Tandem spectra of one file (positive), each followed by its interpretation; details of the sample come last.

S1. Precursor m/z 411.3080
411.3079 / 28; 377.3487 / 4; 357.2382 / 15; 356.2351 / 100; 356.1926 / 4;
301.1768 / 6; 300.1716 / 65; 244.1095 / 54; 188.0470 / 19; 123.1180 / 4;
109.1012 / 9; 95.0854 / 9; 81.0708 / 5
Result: Low-mass fragments fit 109.1012 C8H13+, 95.0854 C7H11+. No confident formula. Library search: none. RT = 5.8 min

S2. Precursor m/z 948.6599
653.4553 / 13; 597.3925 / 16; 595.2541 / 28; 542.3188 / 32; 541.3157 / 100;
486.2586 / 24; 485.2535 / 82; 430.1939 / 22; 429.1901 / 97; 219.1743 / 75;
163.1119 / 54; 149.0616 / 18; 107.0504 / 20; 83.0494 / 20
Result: Low-mass fragments fit 163.1119 C11H15O+, 83.0494 C5H7O+. No confident formula. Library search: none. RT = 6.3 min

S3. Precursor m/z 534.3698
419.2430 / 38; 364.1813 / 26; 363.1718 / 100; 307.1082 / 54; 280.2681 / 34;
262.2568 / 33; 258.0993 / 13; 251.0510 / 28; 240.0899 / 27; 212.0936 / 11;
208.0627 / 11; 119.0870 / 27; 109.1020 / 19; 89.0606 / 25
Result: Ion formula probably C31H53NO4P+. Another ion of the same compound would help confirm this. Estimated probability 0.82. RT = 6.3 min.
Fragment ions: m/z 364.1813 C20H29O4P+• | m/z 363.1718 C20H28O4P+ | m/z 307.1082 C16H20O4P+ | m/z 240.0899 C12H17O3P+• | m/z 109.1020 C8H13+

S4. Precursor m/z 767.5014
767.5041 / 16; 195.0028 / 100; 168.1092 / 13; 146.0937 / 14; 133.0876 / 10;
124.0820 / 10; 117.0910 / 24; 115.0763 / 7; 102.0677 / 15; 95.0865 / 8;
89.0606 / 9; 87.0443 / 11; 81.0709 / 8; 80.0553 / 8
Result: Low-mass fragments fit 117.0910 C6H13O2+, 87.0443 C4H7O2+. No confident formula. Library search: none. RT = 6.4 min

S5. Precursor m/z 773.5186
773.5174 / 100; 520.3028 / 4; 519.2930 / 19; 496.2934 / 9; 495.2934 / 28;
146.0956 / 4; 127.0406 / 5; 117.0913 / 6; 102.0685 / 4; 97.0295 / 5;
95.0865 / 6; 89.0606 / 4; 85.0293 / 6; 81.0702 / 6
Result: Ion formula probably C45H73O10+. Estimated probability 0.56. RT = 6.4 min.
Chance of each structure for C45H74O11 [M+H-H2O]+: oligomycin A, CCC1C=CC=CCC(C)C(O)C(C)(O)C(=O)C(C)C(O)C(C)C(=O)C(C)C(O)C(C)C=CC(=O)OC2C(C)C(CC1)OC1(CCC(C)C(CC(C)O)O1)C2C, p=0.26 | something else, p=0.74
Fragment ions: m/z 773.5174 C45H73O10+ (precursor) | m/z 520.3028 C29H44O8+• | m/z 519.2930 C29H43O8+ | m/z 495.2934 C27H43O8+ | m/z 117.0913 C6H13O2+ | m/z 95.0865 C7H11+ | m/z 85.0293 C4H5O2+ | m/z 81.0702 C6H9+

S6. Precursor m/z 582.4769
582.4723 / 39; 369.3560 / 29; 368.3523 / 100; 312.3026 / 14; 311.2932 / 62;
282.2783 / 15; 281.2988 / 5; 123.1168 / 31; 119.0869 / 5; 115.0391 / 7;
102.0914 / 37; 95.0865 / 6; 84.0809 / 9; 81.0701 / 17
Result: Low-mass fragments fit 115.0391 C5H7O3+, 102.0914 C5H12NO+, 84.0809 C5H10N+, 81.0701 C6H9+. No confident formula. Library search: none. RT = 6.9 min

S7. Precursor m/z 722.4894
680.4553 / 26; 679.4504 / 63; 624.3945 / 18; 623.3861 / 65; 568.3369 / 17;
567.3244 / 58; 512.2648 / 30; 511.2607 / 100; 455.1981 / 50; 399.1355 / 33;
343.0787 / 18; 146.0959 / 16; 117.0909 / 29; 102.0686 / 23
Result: Low-mass fragments fit 146.0959 C10H12N+, 117.0909 C6H13O2+. No confident formula. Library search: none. RT = 7.0 min

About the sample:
Organism or sample type: Zea mays with Bacillus subtilis
Mass spectrometer: Q-Exactive
Study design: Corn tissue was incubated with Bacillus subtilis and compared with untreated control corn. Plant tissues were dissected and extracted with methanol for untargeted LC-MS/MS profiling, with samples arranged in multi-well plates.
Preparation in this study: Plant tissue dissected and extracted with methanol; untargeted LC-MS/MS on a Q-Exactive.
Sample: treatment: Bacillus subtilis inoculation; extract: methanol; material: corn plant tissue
Study: Corn-Bacillus Interaction V
Repository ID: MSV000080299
